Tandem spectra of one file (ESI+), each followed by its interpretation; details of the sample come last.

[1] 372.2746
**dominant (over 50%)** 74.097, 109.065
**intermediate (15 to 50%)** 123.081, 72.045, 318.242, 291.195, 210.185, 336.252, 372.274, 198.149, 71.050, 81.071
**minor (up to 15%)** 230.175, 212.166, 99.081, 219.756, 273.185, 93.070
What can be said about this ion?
Ion C20H38NO5+, likely [M+H]+ of C20H37NO5; structure open. Elutes at 5.8 min.
Fragment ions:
  71.050 C4H7O+
  72.045 C3H6NO+
  74.097 C4H12N+
  81.071 C6H9+
  93.070 C7H9+
  99.081 C6H11O+
  109.065 C7H9O+
  123.081 C8H11O+
  198.149 C11H20NO2+
  212.166 C12H22NO2+
  230.175 C12H24NO3+
  273.185 C18H25O2+ (C2H13NO3 lost)
  372.274 C20H38NO5+ (precursor)

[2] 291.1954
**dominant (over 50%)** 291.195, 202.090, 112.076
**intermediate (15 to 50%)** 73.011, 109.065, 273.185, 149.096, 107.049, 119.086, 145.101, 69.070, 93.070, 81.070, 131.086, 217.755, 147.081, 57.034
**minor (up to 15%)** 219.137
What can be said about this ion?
Ion formula C18H27O3+; adduct and structure open. Elutes at 5.8 min.
Fragment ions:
  57.034 C3H5O+
  69.070 C5H9+
  81.070 C6H9+
  93.070 C7H9+
  107.049 C7H7O+
  109.065 C7H9O+
  119.086 C9H11+
  131.086 C10H11+
  145.101 C11H13+
  147.081 C10H11O+
  149.096 C10H13O+
  273.185 C18H25O2+ (H2O lost)
  291.195 C18H27O3+ (precursor)

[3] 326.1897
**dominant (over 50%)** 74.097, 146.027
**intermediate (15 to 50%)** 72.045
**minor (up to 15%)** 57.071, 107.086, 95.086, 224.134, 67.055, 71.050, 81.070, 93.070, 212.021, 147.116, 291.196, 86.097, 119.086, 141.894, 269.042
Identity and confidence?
Low-mass fragments fit 107.086 C8H11+, 95.086 C7H11+, 93.070 C7H9+, 81.070 C6H9+, 74.097 C4H12N+, 72.045 C3H6NO+, 67.055 C5H7+. Tentative formulas, best first: C16H28N3O2S+ (score 0.40, explains 67%). Elutes at 5.8 min.

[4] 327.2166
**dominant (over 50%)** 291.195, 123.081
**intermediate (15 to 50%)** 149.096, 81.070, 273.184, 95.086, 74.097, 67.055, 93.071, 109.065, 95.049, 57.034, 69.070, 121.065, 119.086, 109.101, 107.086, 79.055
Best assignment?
Ion formula C18H31O5+; adduct and structure open. Elutes at 5.9 min.
Fragment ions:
  57.034 C3H5O+
  67.055 C5H7+
  69.070 C5H9+
  79.055 C6H7+
  81.070 C6H9+
  93.071 C7H9+
  95.049 C6H7O+
  95.086 C7H11+
  107.086 C8H11+
  109.065 C7H9O+
  109.101 C8H13+
  119.086 C9H11+
  121.065 C8H9O+
  123.081 C8H11O+
  149.096 C10H13O+

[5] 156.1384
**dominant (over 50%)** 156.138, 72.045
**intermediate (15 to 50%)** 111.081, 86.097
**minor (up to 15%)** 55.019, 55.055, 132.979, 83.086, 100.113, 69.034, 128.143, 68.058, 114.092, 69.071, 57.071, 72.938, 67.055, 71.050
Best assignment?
Ion C9H18NO+, likely [M+H]+ of C9H17NO; structure open. Elutes at 5.9 min.
Fragment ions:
  55.019 C3H3O+
  55.055 C4H7+
  72.045 C3H6NO+ (C6H12 lost)
  83.086 C6H11+ (C3H7NO lost)
  86.097 C5H12N+ (C4H6O lost)
  100.113 C6H14N+ (C3H4O lost)
  111.081 C7H11O+ (C2H7N lost)
  156.138 C9H18NO+ (precursor)

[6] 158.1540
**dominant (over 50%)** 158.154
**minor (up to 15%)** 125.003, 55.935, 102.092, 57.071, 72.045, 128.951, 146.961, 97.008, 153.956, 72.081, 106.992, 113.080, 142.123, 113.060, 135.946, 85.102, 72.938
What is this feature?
Ion C9H20NO+, likely [M+H]+ of C9H19NO; structure open. Elutes at 6.0 min.

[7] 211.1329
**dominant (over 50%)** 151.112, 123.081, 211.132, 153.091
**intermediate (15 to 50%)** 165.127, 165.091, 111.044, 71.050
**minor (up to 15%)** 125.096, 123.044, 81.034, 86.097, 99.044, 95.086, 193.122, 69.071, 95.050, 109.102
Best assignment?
Precursor loses H2O to 193.122, CH2O2 to 165.127, C2H6O to 165.091, C2H4O2 to 151.112. Low-mass fragments fit 151.112 C10H15O+, 125.096 C8H13O+, 123.081 C8H11O+, 123.044 C7H7O2+, 111.044 C6H7O2+, 109.102 C8H13+, 99.044 C5H7O2+, 95.086 C7H11+, 95.050 C6H7O+, 86.097 C5H12N+, 81.034 C5H5O+, 71.050 C4H7O+, 69.071 C5H9+. Elutes at 6.1 min.

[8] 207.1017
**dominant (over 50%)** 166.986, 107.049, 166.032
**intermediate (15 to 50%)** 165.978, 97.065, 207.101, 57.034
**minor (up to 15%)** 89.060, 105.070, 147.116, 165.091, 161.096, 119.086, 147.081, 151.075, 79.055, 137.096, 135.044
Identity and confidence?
Ion formula C12H15O3+; adduct and structure open. Elutes at 6.1 min.

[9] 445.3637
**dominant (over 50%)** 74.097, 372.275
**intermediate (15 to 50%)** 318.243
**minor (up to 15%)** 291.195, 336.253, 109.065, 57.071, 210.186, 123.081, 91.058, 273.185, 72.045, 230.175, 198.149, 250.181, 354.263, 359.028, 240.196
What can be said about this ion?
Tentative formulas, best first: C24H49N2O5+ (score 0.59, explains 52%). Under C24H49N2O5+: fragment formulas: 372.275 C20H38NO5+, 230.175 C12H24NO3+, 210.186 C13H24NO+, 123.081 C8H11O+, 109.065 C7H9O+, 74.097 C4H12N+, 72.045 C3H6NO+, 57.071 C4H9+. Elutes at 6.1 min.

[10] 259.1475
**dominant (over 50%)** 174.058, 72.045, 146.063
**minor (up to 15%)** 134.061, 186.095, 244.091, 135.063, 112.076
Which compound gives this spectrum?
Tentative formulas, best first: C12H23N2O2S+ (score 0.89, explains 78%). Under C12H23N2O2S+: fragments: 174.058 C7H12NO2S+, 146.063 C6H12NOS+, 72.045 C3H6NO+. Elutes at 6.3 min.

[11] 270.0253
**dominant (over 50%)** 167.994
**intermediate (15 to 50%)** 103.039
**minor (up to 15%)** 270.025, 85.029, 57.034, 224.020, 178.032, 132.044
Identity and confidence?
Ion C11H12NO3S2+, likely [M+H]+ of C11H11NO3S2; structure open. Likely class: Benzothiazoles. Elutes at 6.3 min.
Fragment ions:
  57.034 C3H5O+
  85.029 C4H5O2+
  103.039 C4H7O3+
  167.994 C7H6NS2+
  224.020 C10H10NOS2+ (CH2O2 lost)
  270.025 C11H12NO3S2+ (precursor)
Possible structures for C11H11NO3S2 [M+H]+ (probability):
  13% O=C(O)C(O)CCSc1nc2ccccc2s1 (in silico)
  11% 4-(1,3-benzothiazol-2-ylsulfanyl)-3-hydroxybutanoic acid, O=C(O)CC(O)CSc1nc2ccccc2s1
  76% other

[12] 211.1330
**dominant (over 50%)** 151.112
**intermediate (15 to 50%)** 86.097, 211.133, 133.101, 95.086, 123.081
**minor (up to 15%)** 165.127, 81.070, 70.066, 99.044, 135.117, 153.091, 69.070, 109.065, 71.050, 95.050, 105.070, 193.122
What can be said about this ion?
Precursor loses CH2O2 to 165.127, C2H4O2 to 151.112. Low-mass fragments fit 151.112 C10H15O+, 135.117 C10H15+, 133.101 C10H13+, 123.081 C8H11O+, 109.065 C7H9O+, 105.070 C8H9+, 99.044 C5H7O2+, 95.086 C7H11+, 95.050 C6H7O+, 86.097 C5H12N+, 81.070 C6H9+, 71.050 C4H7O+, 69.070 C5H9+. Elutes at 6.3 min.

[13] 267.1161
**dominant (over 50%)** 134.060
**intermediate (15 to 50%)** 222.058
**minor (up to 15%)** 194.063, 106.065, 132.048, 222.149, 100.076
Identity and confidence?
Tentative composition C13H19N2O2S+. Likely class: Benzene and substituted derivatives. Elutes at 6.3 min.
Fragment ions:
  106.065 C7H8N+
  132.048 C5H10NOS+
  134.060 C8H8NO+
  194.063 C10H12NOS+ (C3H7NO lost)
  222.058 C11H12NO2S+ (C2H7N lost)

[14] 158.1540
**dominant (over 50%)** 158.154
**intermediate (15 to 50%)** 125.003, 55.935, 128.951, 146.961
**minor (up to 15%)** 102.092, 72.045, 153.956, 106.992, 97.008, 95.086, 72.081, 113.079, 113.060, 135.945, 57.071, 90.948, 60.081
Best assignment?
Ion formula C9H20NO+; adduct and structure open. A better scan would help confirm this. Elutes at 6.4 min.

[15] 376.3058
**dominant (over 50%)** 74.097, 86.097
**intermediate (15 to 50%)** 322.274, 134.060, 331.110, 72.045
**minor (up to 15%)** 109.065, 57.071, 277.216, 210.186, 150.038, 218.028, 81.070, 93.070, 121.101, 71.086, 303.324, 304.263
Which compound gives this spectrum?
Ion C20H42NO5+, likely [M+H]+ of C20H41NO5; structure open. Elutes at 6.5 min.
Fragment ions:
  57.071 C4H9+
  71.086 C5H11+
  72.045 C3H6NO+
  74.097 C4H12N+
  81.070 C6H9+
  86.097 C5H12N+
  93.070 C7H9+
  109.065 C7H9O+
  121.101 C9H13+
  134.060 C8H8NO+
  304.263 C20H34NO+ (H8O4 lost)
  322.274 C20H36NO2+ (3 H2O lost)

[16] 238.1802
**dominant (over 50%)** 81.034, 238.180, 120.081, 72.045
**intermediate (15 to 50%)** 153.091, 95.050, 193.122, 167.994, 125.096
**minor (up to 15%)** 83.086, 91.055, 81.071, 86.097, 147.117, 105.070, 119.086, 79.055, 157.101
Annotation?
Tentative composition C14H24NO2+. Elutes at 6.7 min.
Fragment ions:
  72.045 C3H6NO+
  79.055 C6H7+
  81.034 C5H5O+
  81.071 C6H9+
  83.086 C6H11+
  86.097 C5H12N+
  91.055 C7H7+
  95.050 C6H7O+
  105.070 C8H9+
  119.086 C9H11+
  120.081 C8H10N+
  125.096 C8H13O+
  147.117 C11H15+ (C3H9NO2 lost)
  153.091 C9H13O2+ (C5H11N lost)
  157.101 C12H13+ (C2H11NO2 lost)
  193.122 C12H17O2+ (C2H7N lost)
  238.180 C14H24NO2+ (precursor)

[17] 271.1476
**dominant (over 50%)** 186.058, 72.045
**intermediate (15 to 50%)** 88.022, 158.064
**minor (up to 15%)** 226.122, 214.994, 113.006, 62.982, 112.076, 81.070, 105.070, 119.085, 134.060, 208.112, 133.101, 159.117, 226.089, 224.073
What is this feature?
Ion C13H23N2O2S+, likely [M+H]+ of C13H22N2O2S; structure open. A better scan would help confirm this. Elutes at 6.8 min.
Fragment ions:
  72.045 C3H6NO+
  81.070 C6H9+
  88.022 C3H6NS+
  112.076 C6H10NO+
  113.006 C5H5OS+
  158.064 C7H12NOS+
  186.058 C8H12NO2S+ (C5H11N lost)

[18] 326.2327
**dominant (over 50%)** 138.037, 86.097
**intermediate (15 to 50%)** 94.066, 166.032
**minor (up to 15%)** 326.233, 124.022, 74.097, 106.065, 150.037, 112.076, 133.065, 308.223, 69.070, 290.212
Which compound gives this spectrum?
Ion formula C18H32NO4+; adduct and structure open. A better scan would help confirm this. Some main peaks are unassigned, so the spectrum may be mixed. Elutes at 6.8 min.

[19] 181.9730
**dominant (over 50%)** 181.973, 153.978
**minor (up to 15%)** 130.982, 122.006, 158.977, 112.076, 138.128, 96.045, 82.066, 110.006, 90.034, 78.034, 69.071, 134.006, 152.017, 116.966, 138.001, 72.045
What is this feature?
Tentative composition C7H4NOS2+. This spectrum alone may not be enough to confirm it. Elutes at 6.9 min.
Fragment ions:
  78.034 C5H4N+
  90.034 C6H4N+ (COS2 lost)
  110.006 C5H4NS+ (C2OS lost)
  122.006 C6H4NS+ (COS lost)
  134.006 C7H4NS+ (OS lost)
  153.978 C6H4NS2+ (CO lost)
  181.973 C7H4NOS2+ (precursor)

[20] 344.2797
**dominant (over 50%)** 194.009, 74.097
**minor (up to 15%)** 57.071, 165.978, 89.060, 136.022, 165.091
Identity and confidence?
Tentative composition C19H38NO4+. Elutes at 7.0 min.
Fragment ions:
  57.071 C4H9+
  74.097 C4H12N+

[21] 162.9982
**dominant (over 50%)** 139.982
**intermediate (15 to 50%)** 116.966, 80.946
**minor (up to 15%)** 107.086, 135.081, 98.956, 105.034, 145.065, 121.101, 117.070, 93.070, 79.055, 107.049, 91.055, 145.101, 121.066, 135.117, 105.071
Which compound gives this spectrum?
Likely inorganic or metal-containing ion. Elutes at 7.0 min.

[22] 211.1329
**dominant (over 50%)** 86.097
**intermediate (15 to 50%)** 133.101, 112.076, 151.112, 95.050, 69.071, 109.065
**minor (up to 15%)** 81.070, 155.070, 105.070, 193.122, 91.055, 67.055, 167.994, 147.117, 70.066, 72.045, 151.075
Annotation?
Precursor loses H2O to 193.122, C4H8 to 155.070, C2H4O2 to 151.112. Low-mass fragments fit 155.070 C8H11O3+, 151.112 C10H15O+, 147.117 C11H15+, 133.101 C10H13+, 109.065 C7H9O+, 105.070 C8H9+, 95.050 C6H7O+, 91.055 C7H7+, 86.097 C5H12N+, 81.070 C6H9+, 69.071 C5H9+, 67.055 C5H7+. Elutes at 7.1 min.

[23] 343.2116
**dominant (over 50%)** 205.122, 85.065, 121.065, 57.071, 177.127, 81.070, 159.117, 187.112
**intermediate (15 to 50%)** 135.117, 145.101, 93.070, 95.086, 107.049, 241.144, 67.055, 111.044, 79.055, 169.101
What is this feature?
Ion C18H31O6+, likely [M+H]+ of C18H30O6; structure open. Elutes at 7.1 min.
Fragment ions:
  57.071 C4H9+
  67.055 C5H7+
  79.055 C6H7+
  81.070 C6H9+
  85.065 C5H9O+
  93.070 C7H9+
  95.086 C7H11+
  107.049 C7H7O+
  111.044 C6H7O2+
  121.065 C8H9O+
  135.117 C10H15+
  145.101 C11H13+
  159.117 C12H15+
  169.101 C13H13+
  177.127 C12H17O+
  187.112 C13H15O+
  241.144 C13H21O4+

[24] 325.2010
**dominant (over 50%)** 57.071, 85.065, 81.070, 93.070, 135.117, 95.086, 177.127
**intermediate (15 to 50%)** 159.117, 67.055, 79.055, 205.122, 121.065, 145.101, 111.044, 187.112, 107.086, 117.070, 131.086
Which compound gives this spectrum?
Ion C18H29O5+, likely [M+H]+ of C18H28O5; structure open. Elutes at 7.1 min.
Fragment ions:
  57.071 C4H9+
  67.055 C5H7+
  79.055 C6H7+
  81.070 C6H9+
  85.065 C5H9O+
  93.070 C7H9+
  95.086 C7H11+
  107.086 C8H11+
  111.044 C6H7O2+
  117.070 C9H9+
  121.065 C8H9O+
  131.086 C10H11+
  135.117 C10H15+
  145.101 C11H13+
  159.117 C12H15+
  177.127 C12H17O+
  205.122 C13H17O2+

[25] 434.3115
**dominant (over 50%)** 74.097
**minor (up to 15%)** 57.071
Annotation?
Tentative composition C22H44NO7+. Elutes at 7.1 min.
Fragment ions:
  57.071 C4H9+
  74.097 C4H12N+

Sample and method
Mass spectrometer: Q Exactive HF
Preparation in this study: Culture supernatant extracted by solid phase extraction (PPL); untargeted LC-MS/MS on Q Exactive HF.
Study design: Exo-metabolomics of culture supernatant from iron oxidizing bacteria, compared with medium blanks. Supernatants were solid phase extracted and analysed by untargeted LC-MS/MS.
Extract: solid phase extraction (PPL)
Material: culture supernatant
Title: Iron Oxidizing Bacteria Exo-Metabolomics
Tags: Non-targeted Metabolomics, Iron Oxidizing Bacteria, Exo-Metabolome
Accession: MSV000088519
